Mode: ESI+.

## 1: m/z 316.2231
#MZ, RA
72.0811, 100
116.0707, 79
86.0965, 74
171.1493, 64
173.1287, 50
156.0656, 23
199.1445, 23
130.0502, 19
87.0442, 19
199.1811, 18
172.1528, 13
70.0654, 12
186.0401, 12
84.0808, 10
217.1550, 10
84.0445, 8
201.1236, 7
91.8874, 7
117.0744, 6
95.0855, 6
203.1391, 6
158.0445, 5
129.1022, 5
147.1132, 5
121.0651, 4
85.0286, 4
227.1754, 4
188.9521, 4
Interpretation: Tentatively CC(C)C(N)C(=O)NC(C(=O)NC(C(=O)O)C(C)C)C(C)C or a related isomer (C15H29N3O4, [M+H]+). Likely class: Polypeptides. It comes off at 1.8 min.
Peak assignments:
  m/z 70.0654 C4H8N+
  m/z 72.0811 C4H10N+
  m/z 84.0445 C4H6NO+
  m/z 84.0808 C5H10N+
  m/z 85.0286 C4H5O2+
  m/z 86.0965 C5H12N+
  m/z 87.0442 C4H7O2+
  m/z 95.0855 C7H11+
  m/z 116.0707 C5H10NO2+
  m/z 121.0651 C8H9O+ (loss of C7H21N3O3)
  m/z 129.1022 C6H13N2O+ (loss of C9H17NO3)
  m/z 130.0502 C5H8NO3+ (loss of C10H22N2O)
  m/z 147.1132 C6H15N2O2+ (loss of C9H15NO2)
  m/z 156.0656 C7H10NO3+ (loss of C8H20N2O)
  m/z 158.0445 C6H8NO4+ (loss of C9H22N2)
  m/z 171.1493 C9H19N2O+ (loss of C6H11NO3)
  m/z 173.1287 C8H17N2O2+ (loss of C7H13NO2)
  m/z 199.1445 C10H19N2O2+ (loss of C5H11NO2)
  m/z 199.1811 C11H23N2O+ (loss of C4H7NO3)
  m/z 201.1236 C9H17N2O3+ (loss of C6H13NO)
  m/z 203.1391 C9H19N2O3+ (loss of C6H11NO)
  m/z 217.1550 C10H21N2O3+ (loss of C5H9NO)
  m/z 227.1754 C12H23N2O2+ (loss of C3H7NO2)
Candidates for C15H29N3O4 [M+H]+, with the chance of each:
  CC(C)C(N)C(=O)NC(C(=O)NC(C(=O)O)C(C)C)C(C)C (0.67)
  not listed (0.33)

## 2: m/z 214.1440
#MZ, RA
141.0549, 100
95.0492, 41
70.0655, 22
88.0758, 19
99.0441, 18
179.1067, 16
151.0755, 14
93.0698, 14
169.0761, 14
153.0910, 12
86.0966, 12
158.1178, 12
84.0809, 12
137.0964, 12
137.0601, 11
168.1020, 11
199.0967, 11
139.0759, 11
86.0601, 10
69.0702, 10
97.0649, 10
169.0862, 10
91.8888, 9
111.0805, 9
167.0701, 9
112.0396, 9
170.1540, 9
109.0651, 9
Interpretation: Ion formula probably C11H20NO3+. It comes off at 1.8 min.
Peak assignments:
  m/z 69.0702 C5H9+ (loss of C6H11NO3)
  m/z 93.0698 C7H9+ (loss of C4H11NO3)
  m/z 95.0492 C6H7O+ (loss of C5H13NO2)
  m/z 97.0649 C6H9O+ (loss of C5H11NO2)
  m/z 99.0441 C5H7O2+ (loss of C6H13NO)
  m/z 109.0651 C7H9O+ (loss of C4H11NO2)
  m/z 111.0805 C7H11O+ (loss of C4H9NO2)
  m/z 137.0601 C8H9O2+ (loss of C3H11NO)
  m/z 137.0964 C9H13O+ (loss of C2H7NO2)
  m/z 139.0759 C8H11O2+ (loss of C3H9NO)
  m/z 141.0549 C7H9O3+ (loss of C4H11N)
  m/z 151.0755 C9H11O2+ (loss of C2H9NO)
  m/z 153.0910 C9H13O2+ (loss of C2H7NO)
  m/z 158.1178 C8H16NO2+ (loss of C3H4O)
  m/z 168.1020 C9H14NO2+ (loss of C2H6O)
  m/z 169.0862 C9H13O3+ (loss of C2H7N)
  m/z 170.1540 C10H20NO+ (loss of CO2)
  m/z 179.1067 C11H15O2+ (loss of H2O + NH3)

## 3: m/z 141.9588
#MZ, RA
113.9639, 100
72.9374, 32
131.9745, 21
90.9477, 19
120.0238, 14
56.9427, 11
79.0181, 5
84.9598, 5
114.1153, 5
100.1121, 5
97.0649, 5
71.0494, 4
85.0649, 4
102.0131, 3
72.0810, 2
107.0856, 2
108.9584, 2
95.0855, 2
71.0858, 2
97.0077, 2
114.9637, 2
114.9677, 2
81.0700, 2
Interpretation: Likely inorganic or metal-containing ion. It comes off at 1.8 min.

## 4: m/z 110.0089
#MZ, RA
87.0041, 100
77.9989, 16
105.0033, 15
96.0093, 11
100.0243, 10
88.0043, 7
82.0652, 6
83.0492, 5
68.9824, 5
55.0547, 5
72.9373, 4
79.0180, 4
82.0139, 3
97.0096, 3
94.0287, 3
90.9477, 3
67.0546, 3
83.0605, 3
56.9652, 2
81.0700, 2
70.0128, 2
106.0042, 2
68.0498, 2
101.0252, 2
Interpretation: Reads as magnesium adduct ion (MgC3H4NO2+). It comes off at 1.9 min.

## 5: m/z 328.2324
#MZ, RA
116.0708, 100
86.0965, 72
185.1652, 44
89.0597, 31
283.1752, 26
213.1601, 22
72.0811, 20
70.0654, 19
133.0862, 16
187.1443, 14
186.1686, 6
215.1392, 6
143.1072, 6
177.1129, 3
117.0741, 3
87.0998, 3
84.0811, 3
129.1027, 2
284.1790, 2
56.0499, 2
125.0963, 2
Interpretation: Ion formula probably C14H34NO7+. Likely class: Organooxygen compounds. This scan alone may not settle the call. It comes off at 1.9 min.
Peak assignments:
  m/z 89.0597 C4H9O2+
  m/z 133.0862 C6H13O3+ (loss of C8H21NO4)
  m/z 143.1072 C8H15O2+ (loss of C6H19NO5)
  m/z 283.1752 C12H27O7+ (loss of C2H7N)

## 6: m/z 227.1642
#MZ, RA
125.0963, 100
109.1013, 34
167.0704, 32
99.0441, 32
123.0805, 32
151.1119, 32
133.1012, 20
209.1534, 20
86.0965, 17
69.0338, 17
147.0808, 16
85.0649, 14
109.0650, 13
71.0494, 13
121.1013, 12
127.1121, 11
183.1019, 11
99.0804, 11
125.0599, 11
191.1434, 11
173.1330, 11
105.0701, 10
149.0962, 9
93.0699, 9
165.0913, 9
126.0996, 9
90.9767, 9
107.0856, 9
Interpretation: Precursor loses H2O to 209.1534, 2 H2O to 191.1434, 3 H2O to 173.1330. Small ions: 151.1119 C10H15O+, 127.1121 C8H15O+, 125.0963 C8H13O+, 125.0599 C7H9O2+, 123.0805 C8H11O+, 121.1013 C9H13+, 109.1013 C8H13+, 109.0650 C7H9O+, 107.0856 C8H11+, 99.0804 C6H11O+, 99.0441 C5H7O2+, 93.0699 C7H9+, 85.0649 C5H9O+, 71.0494 C4H7O+, 69.0338 C4H5O+. It comes off at 1.9 min.

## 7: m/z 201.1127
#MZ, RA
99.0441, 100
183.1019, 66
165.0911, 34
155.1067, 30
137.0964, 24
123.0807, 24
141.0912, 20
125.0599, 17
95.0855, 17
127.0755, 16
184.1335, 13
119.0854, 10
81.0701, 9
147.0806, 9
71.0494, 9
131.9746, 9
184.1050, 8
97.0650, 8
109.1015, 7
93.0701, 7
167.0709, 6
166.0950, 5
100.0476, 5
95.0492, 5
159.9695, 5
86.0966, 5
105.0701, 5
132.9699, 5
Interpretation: C10H17O4+; most likely C10H16O4 as [M+H]+. No structure assigned. It comes off at 1.9 min.
Peak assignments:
  m/z 71.0494 C4H7O+ (loss of C6H10O3)
  m/z 81.0701 C6H9+ (loss of C4H8O4)
  m/z 93.0701 C7H9+ (loss of C3H8O4)
  m/z 95.0492 C6H7O+ (loss of C4H10O3)
  m/z 95.0855 C7H11+ (loss of C3H6O4)
  m/z 97.0650 C6H9O+ (loss of C4H8O3)
  m/z 99.0441 C5H7O2+ (loss of C5H10O2)
  m/z 105.0701 C8H9+ (loss of C2H8O4)
  m/z 109.1015 C8H13+ (loss of C2H4O4)
  m/z 119.0854 C9H11+ (loss of CH6O4)
  m/z 123.0807 C8H11O+ (loss of C2H6O3)
  m/z 125.0599 C7H9O2+ (loss of C3H8O2)
  m/z 127.0755 C7H11O2+ (loss of C3H6O2)
  m/z 137.0964 C9H13O+ (loss of CH2O2 + H2O)
  m/z 141.0912 C8H13O2+ (loss of C2H4O2)
  m/z 147.0806 C10H11O+ (loss of 3 H2O)
  m/z 155.1067 C9H15O2+ (loss of CH2O2)
  m/z 165.0911 C10H13O2+ (loss of 2 H2O)
  m/z 167.0709 C9H11O3+ (loss of CH6O)
  m/z 183.1019 C10H15O3+ (loss of H2O)
Candidates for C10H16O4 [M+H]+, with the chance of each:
  6,9-dioxo-decanoic acid, CC(=O)CCC(=O)CCCCC(=O)O (0.31)
  not listed (0.69)

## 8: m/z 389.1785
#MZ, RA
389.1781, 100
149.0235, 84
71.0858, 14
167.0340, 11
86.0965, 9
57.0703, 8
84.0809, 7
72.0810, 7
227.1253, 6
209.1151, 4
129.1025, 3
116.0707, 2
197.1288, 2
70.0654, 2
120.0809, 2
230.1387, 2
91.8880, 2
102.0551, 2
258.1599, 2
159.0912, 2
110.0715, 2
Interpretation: Small ions: 86.0965 C5H12N+, 84.0809 C5H10N+, 72.0810 C4H10N+, 71.0858 C5H11+, 57.0703 C4H9+. It comes off at 1.9 min.

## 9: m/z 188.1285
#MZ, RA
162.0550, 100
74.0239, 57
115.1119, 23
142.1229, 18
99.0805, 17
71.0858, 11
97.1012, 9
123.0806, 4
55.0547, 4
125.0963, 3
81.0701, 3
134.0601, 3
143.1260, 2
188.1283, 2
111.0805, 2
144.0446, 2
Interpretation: Ion formula C9H18NO3+; adduct and structure open. Likely class: Carboxylic acids and derivatives. It comes off at 1.9 min.
Peak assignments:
  m/z 71.0858 C5H11+ (loss of C4H7NO3)
  m/z 74.0239 C2H4NO2+ (loss of C7H14O)
  m/z 97.1012 C7H13+ (loss of C2H5NO3)
  m/z 99.0805 C6H11O+ (loss of C3H7NO2)
  m/z 115.1119 C7H15O+ (loss of C2H3NO2)
  m/z 123.0806 C8H11O+ (loss of CH7NO2)
  m/z 142.1229 C8H16NO+ (loss of CH2O2)
  m/z 188.1283 precursor

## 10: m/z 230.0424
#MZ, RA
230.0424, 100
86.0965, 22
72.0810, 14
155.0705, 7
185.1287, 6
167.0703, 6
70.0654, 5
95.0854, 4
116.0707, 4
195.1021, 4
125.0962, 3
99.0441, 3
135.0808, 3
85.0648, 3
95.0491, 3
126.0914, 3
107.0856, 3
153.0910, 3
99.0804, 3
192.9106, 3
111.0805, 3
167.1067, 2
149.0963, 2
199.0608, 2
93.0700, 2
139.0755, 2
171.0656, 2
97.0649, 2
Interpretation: Ion formula C10H9NNaO4+; adduct and structure open. This ion alone may not settle the call. It comes off at 1.9 min.

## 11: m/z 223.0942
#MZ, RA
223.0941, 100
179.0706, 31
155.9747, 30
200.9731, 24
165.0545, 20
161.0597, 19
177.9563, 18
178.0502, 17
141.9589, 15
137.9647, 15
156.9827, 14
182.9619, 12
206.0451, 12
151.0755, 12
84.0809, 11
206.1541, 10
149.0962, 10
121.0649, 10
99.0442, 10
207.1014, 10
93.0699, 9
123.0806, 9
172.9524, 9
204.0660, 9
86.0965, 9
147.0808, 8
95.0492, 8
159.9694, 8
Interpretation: Small ions: 123.0806 C8H11O+, 99.0442 C5H7O2+, 95.0492 C6H7O+, 93.0699 C7H9+, 86.0965 C5H12N+, 84.0809 C5H10N+. Possible markers: 86.0965 (leucine or isoleucine immonium), 84.0809 (lysine or pipecolate immonium). It comes off at 1.9 min.

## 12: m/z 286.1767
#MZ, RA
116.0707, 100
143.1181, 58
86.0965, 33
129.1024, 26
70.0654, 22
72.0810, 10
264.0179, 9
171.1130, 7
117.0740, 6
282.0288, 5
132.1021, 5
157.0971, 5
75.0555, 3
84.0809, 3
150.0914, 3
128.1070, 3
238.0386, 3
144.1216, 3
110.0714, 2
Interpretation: Tentatively Gly-Ile-Pro, CCC(C)C(NC(=O)CN)C(=O)N1CCCC1C(=O)O or a related isomer (C13H23N3O4, [M+H]+). Likely class: Carboxylic acids and derivatives. It comes off at 2.0 min.
Peak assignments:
  m/z 70.0654 C4H8N+
  m/z 72.0810 C4H10N+
  m/z 86.0965 C5H12N+
  m/z 116.0707 C5H10NO2+ (loss of C8H14N2O2)
  m/z 129.1024 C6H13N2O+ (loss of C7H11NO3)
  m/z 132.1021 C6H14NO2+ (loss of C7H10N2O2)
  m/z 143.1181 C7H15N2O+ (loss of C6H9NO3)
  m/z 157.0971 C7H13N2O2+ (loss of C6H11NO2)
  m/z 171.1130 C8H15N2O2+ (loss of C5H9NO2)
Candidates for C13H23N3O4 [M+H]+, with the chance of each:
  Gly-Ile-Pro, CCC(C)C(NC(=O)CN)C(=O)N1CCCC1C(=O)O (0.50)
  Gly-Leu-Pro, CC(C)CC(NC(=O)CN)C(=O)N1CCCC1C(=O)O (0.07)
  not listed (0.43)

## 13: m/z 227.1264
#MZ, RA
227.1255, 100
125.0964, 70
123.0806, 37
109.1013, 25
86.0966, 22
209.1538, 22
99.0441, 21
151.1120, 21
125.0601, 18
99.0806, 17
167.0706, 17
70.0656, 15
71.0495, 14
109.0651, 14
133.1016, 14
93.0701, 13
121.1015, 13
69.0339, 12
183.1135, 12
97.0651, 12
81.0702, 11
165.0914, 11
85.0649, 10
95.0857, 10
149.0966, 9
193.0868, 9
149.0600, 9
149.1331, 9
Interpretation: Small ions: 151.1120 C10H15O+, 149.0966 C10H13O+, 133.1016 C10H13+, 125.0964 C8H13O+, 125.0601 C7H9O2+, 123.0806 C8H11O+, 121.1015 C9H13+, 109.1013 C8H13+, 109.0651 C7H9O+, 99.0806 C6H11O+, 99.0441 C5H7O2+, 97.0651 C6H9O+, 95.0857 C7H11+, 93.0701 C7H9+, 86.0966 C5H12N+, 85.0649 C5H9O+, 81.0702 C6H9+, 71.0495 C4H7O+, 70.0656 C4H8N+, 69.0339 C4H5O+. Possible markers: 86.0966 (leucine or isoleucine immonium), 70.0656 (proline immonium). It comes off at 2.0 min.

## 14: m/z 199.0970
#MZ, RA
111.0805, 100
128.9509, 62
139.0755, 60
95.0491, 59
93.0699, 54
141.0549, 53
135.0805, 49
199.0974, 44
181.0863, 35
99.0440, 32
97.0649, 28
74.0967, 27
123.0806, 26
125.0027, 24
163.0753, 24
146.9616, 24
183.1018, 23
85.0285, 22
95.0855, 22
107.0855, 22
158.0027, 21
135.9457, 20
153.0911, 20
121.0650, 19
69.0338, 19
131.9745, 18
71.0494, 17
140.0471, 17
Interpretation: Precursor loses H2O to 181.0863, 2 H2O to 163.0753, C2H4O2 to 139.0755, CH2O2 + H2O to 135.0805. Small ions: 141.0549 C7H9O3+, 135.0805 C9H11O+, 123.0806 C8H11O+, 121.0650 C8H9O+, 111.0805 C7H11O+, 107.0855 C8H11+, 99.0440 C5H7O2+, 97.0649 C6H9O+, 95.0855 C7H11+, 95.0491 C6H7O+, 93.0699 C7H9+, 85.0285 C4H5O2+, 71.0494 C4H7O+, 69.0338 C4H5O+. It comes off at 2.0 min.

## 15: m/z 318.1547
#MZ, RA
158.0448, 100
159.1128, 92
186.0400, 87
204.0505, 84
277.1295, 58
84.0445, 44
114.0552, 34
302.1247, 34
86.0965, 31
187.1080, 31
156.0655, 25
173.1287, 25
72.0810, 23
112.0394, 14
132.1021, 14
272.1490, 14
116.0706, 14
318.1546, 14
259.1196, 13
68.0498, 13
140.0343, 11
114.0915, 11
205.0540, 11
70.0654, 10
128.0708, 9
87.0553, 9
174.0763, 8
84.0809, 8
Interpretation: Ion formula probably C14H24NO7+. It comes off at 2.0 min.
Peak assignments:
  m/z 68.0498 C4H6N+
  m/z 70.0654 C4H8N+
  m/z 72.0810 C4H10N+
  m/z 84.0445 C4H6NO+
  m/z 84.0809 C5H10N+
  m/z 86.0965 C5H12N+
  m/z 112.0394 C5H6NO2+
  m/z 114.0552 C5H8NO2+
  m/z 114.0915 C6H12NO+
  m/z 116.0706 C5H10NO2+
  m/z 128.0708 C6H10NO2+ (loss of C8H14O5)
  m/z 132.1021 C6H14NO2+ (loss of C8H10O5)
  m/z 140.0343 C6H6NO3+ (loss of C8H18O4)
  m/z 156.0655 C7H10NO3+ (loss of C7H14O4)
  m/z 158.0448 C6H8NO4+ (loss of C8H16O3)
  m/z 174.0763 C7H12NO4+ (loss of C7H12O3)
  m/z 186.0400 C7H8NO5+ (loss of C7H16O2)
  m/z 204.0505 C7H10NO6+ (loss of C7H14O)
  m/z 272.1490 C13H22NO5+ (loss of CH2O2)
  m/z 277.1295 C12H21O7+ (loss of C2H3N)
  m/z 302.1247 C13H20NO7+ (loss of CH4)
  m/z 318.1546 precursor
